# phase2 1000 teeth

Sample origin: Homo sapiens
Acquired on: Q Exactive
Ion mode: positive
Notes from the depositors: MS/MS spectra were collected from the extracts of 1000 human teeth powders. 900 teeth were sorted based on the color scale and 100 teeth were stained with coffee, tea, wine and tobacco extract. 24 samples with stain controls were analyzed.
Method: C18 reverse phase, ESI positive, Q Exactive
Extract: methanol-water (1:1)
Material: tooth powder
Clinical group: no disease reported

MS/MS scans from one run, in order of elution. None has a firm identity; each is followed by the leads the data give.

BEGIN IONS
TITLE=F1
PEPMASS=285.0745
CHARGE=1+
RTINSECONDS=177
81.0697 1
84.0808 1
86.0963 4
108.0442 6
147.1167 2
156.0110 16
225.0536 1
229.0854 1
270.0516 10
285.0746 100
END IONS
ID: Small ions: 108.0442 C6H6NO+, 86.0963 C5H12N+, 84.0808 C5H10N+, 81.0697 C6H9+.

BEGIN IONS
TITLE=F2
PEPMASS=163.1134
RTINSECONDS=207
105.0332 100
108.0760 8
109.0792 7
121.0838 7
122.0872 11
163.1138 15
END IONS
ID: Best ion formula, uncertain: C10H13N2+. What was isolated is the M+2 isotope of that ion.

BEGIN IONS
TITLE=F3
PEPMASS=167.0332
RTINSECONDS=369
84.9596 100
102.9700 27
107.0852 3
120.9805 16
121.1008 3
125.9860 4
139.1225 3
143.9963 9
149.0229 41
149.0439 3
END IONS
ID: Ion C8H7O4+, likely [M+H]+ of C8H6O4; structure open. Much of the strong signal is not assigned to this ion.

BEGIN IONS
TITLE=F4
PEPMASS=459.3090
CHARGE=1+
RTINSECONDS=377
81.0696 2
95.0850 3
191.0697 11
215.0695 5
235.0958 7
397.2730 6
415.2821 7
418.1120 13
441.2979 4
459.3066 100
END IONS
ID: Best ion formula, uncertain: C28H43O5+. Estimated probability 0.83.
Peaks:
  81.0696 = C6H9+
  95.0850 = C7H11+
  191.0697 = C11H11O3+
  215.0695 = C13H11O3+
  235.0958 = C13H15O4+
  397.2730 = C26H37O3+ (loss of C2H6O2)
  415.2821 = C26H39O4+ (loss of C2H4O)
  441.2979 = C28H41O4+ (loss of H2O)
  459.3066 = C28H43O5+ precursor
